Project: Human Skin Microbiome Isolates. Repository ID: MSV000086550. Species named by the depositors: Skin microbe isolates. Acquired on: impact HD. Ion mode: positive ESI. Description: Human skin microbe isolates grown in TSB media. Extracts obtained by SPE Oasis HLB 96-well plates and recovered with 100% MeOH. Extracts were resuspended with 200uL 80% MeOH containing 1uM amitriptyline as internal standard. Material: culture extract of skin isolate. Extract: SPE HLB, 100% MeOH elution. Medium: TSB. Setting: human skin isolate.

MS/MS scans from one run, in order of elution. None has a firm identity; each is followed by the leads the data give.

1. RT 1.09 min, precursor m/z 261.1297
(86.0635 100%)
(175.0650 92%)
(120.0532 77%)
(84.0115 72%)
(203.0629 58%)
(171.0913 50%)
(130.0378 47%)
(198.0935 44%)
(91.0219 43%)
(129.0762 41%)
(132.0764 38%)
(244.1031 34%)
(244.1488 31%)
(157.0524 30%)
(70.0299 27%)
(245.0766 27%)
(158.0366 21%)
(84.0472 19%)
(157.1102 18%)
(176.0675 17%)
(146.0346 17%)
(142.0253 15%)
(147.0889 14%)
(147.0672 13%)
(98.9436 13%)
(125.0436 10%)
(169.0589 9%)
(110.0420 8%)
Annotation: Precursor loses NH3 to 244.1031.

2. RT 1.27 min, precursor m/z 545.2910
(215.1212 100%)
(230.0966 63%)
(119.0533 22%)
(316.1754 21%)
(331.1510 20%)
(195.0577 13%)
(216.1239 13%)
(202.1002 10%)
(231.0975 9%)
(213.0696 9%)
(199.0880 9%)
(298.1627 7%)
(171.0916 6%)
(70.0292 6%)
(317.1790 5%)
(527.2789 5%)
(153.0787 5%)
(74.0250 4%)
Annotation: By mass alone: 171.0916 C11H11N2+, 70.0292 C3H4NO+.

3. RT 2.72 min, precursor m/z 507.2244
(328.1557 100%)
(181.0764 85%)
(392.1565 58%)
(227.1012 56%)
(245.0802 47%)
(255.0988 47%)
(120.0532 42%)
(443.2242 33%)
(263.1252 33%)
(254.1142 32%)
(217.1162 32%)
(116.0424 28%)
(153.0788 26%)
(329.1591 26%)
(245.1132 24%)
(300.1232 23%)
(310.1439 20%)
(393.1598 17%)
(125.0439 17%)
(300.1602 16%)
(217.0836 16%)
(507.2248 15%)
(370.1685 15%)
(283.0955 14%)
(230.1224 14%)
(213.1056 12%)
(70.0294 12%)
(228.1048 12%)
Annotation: No annotation.

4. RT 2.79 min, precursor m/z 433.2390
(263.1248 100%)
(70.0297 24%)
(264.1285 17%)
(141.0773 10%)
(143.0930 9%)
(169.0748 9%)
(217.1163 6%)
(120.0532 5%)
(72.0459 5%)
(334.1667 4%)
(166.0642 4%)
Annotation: By mass alone: 143.0930 C5H11N4O+, 141.0773 C5H9N4O+.

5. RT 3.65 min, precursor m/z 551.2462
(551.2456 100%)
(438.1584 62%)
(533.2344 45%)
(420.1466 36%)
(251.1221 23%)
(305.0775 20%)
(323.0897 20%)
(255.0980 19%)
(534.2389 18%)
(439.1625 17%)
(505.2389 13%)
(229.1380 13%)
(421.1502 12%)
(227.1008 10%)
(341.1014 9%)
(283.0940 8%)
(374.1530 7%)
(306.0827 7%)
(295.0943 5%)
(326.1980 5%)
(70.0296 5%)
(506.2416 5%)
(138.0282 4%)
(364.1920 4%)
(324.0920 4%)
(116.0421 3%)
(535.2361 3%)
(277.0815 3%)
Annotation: Precursor loses H2O to 533.2344, CH2O2 to 505.2389.

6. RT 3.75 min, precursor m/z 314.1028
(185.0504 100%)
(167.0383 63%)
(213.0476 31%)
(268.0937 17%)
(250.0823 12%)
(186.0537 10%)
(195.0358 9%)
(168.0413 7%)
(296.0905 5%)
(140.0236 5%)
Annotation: Tentative composition C17H16NO5+. The call may need more than this one scan. Some main peaks are unassigned, so the spectrum may be mixed.

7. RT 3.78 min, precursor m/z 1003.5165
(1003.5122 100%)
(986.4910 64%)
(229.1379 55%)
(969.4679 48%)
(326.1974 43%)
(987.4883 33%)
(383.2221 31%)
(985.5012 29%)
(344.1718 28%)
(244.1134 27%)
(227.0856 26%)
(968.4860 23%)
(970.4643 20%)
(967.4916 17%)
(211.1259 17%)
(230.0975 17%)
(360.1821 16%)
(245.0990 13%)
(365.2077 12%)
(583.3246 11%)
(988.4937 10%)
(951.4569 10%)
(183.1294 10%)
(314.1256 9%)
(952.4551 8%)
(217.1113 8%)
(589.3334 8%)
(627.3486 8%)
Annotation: Precursor loses 2 H2O to 967.4916.

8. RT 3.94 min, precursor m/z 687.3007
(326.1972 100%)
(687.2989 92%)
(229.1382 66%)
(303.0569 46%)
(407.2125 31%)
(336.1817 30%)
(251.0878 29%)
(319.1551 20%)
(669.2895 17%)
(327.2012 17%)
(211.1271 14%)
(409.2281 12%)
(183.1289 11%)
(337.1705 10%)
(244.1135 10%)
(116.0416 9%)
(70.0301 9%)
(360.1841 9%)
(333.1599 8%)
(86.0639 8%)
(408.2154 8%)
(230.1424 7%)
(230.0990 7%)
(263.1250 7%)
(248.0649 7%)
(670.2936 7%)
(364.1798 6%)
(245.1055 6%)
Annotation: Tentative composition C34H48NaO13+. This scan alone may not settle the call.

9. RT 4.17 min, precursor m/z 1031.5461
(1031.5486 100%) "C54H71N12O9+ precursor"
(1014.5184 64%) "C54H68N11O9+ loss of NH3"
(1015.5174 47%) "C53H67N12O9+ loss of CH4"
(997.4975 39%)
(1013.5368 23%) "C54H69N12O8+ loss of H2O"
(996.5140 23%)
(1016.5200 21%)
(998.4938 21%)
(227.0862 16%)
(995.5284 13%) "C54H67N12O7+ loss of 2 H2O"
(979.4884 12%)
(314.1253 11%) "C15H16N5O3+"
(229.1393 11%)
(383.2205 10%)
(754.4389 9%)
(980.4877 9%) "C54H64N10O8+•"
(326.1995 8%) "C20H26N2O2+•"
(1028.4558 8%)
(999.5032 7%)
(278.1001 6%) "C10H12N7O3+"
(986.5198 6%)
(978.4943 6%)
(396.2773 6%)
(279.0845 6%)
(736.4282 6%)
(397.1662 6%) "C24H21N4O2+"
(1017.5297 6%) "C53H69N12O9+ loss of CH2"
(296.1177 5%) "C20H14N3+"
Annotation: Tentative composition C54H71N12O9+. Another ion of the same compound would help confirm this.

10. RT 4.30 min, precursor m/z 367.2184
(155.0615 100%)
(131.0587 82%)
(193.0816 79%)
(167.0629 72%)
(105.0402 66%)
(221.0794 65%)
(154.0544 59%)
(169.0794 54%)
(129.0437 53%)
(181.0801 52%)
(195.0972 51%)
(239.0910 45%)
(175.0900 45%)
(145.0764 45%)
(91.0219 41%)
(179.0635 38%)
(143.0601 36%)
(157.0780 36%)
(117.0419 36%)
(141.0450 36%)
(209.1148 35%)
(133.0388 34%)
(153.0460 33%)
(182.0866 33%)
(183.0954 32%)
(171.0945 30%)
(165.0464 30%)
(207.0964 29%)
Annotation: By mass alone: 145.0764 C9H9N2+, 143.0601 C9H7N2+, 141.0450 C9H5N2+.

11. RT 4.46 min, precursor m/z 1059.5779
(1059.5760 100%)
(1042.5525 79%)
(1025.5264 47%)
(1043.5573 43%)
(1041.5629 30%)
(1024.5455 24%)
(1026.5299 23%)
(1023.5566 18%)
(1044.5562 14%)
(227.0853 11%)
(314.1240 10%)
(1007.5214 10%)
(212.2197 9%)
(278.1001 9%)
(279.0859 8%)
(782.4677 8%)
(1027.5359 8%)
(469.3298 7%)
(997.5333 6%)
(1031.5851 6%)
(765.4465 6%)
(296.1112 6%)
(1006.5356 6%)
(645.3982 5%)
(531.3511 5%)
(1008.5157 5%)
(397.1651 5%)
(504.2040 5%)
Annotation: Precursor loses H2O to 1041.5629, 2 H2O to 1023.5566.

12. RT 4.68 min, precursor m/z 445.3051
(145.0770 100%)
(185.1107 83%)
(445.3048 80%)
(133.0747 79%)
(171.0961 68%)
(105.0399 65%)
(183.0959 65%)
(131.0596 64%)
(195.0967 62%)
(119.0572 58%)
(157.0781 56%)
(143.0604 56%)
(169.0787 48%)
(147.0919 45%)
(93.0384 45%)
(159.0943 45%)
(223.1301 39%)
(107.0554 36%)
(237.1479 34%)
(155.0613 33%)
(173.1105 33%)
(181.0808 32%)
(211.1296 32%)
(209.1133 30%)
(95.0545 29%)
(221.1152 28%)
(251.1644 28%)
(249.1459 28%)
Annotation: By mass alone: 147.0919 C9H11N2+, 143.0604 C9H7N2+.

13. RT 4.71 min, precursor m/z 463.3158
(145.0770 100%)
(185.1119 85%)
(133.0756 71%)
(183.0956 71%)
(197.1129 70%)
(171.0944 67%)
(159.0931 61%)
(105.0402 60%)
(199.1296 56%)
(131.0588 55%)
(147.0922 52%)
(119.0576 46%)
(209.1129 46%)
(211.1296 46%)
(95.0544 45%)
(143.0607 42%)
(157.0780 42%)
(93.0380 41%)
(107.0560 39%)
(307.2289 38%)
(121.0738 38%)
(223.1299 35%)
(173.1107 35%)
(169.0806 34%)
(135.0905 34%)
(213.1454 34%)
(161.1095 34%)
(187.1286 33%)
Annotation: By mass alone: 147.0922 C9H11N2+, 143.0607 C9H7N2+, 133.0756 C8H9N2+.

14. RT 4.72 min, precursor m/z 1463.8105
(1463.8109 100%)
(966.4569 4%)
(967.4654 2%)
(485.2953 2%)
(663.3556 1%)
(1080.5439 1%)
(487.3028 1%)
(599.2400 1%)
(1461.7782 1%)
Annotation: [M+H]+ of C72H110N12O20; a weak lead is Plipistatin, CCCCCCCCCCCCCC(O)CC(=O)NC(CCC(=O)O)C(=O)NC(CCCN)C(=O)NC1Cc2ccc(cc2)OC(=O)C(C(C)CC)NC(=O)C(Cc2ccc(O)cc2)NC(=O)C(CCC(N)=O)NC(=O)C2CCCN2C(=O)C(C)NC(=O)C(CCC(=O)O)NC(=O)C(C(C)O)NC1=O or something close to it.
Candidates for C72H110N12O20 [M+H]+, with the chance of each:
- 0.51 Plipistatin, CCCCCCCCCCCCCC(O)CC(=O)NC(CCC(=O)O)C(=O)NC(CCCN)C(=O)NC1Cc2ccc(cc2)OC(=O)C(C(C)CC)NC(=O)C(Cc2ccc(O)cc2)NC(=O)C(CCC(N)=O)NC(=O)C2CCCN2C(=O)C(C)NC(=O)C(CCC(=O)O)NC(=O)C(C(C)O)NC1=O
- 0.49 not listed

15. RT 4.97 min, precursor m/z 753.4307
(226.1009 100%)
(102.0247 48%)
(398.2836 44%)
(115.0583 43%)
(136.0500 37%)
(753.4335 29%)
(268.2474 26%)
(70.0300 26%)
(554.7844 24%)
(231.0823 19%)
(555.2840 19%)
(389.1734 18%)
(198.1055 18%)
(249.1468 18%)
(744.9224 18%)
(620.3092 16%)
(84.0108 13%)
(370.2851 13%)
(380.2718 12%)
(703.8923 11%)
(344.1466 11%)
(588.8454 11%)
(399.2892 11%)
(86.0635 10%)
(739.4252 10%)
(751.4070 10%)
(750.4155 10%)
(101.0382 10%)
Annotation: By mass alone: 136.0500 C6H6N3O+, 101.0382 C8H5+.

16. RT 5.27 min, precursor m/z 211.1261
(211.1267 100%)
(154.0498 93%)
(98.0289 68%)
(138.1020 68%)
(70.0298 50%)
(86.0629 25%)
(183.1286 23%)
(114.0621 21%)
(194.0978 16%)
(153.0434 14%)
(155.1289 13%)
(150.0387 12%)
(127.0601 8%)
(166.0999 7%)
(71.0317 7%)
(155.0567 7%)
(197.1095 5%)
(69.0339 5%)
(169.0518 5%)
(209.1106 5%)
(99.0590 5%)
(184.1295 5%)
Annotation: No confident match or formula.

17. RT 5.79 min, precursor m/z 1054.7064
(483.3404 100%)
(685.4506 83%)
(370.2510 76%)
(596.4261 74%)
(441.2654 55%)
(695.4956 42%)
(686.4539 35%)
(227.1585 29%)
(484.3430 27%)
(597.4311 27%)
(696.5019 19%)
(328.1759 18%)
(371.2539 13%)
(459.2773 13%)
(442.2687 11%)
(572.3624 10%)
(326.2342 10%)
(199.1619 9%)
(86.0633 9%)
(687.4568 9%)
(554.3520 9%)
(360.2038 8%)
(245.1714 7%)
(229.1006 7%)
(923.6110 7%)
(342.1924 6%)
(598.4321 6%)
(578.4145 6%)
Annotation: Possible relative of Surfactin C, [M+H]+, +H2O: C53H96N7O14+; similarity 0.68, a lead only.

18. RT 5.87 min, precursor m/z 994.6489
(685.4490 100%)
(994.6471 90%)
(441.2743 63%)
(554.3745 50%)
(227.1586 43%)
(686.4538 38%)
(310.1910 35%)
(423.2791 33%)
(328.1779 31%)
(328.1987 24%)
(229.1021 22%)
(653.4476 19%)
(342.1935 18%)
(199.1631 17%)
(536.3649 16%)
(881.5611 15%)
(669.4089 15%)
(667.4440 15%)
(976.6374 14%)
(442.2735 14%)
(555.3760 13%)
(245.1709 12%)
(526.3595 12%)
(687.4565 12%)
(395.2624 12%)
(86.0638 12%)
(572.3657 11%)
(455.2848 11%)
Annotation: Precursor loses H2O to 976.6374. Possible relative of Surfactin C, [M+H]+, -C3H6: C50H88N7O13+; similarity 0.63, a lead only.

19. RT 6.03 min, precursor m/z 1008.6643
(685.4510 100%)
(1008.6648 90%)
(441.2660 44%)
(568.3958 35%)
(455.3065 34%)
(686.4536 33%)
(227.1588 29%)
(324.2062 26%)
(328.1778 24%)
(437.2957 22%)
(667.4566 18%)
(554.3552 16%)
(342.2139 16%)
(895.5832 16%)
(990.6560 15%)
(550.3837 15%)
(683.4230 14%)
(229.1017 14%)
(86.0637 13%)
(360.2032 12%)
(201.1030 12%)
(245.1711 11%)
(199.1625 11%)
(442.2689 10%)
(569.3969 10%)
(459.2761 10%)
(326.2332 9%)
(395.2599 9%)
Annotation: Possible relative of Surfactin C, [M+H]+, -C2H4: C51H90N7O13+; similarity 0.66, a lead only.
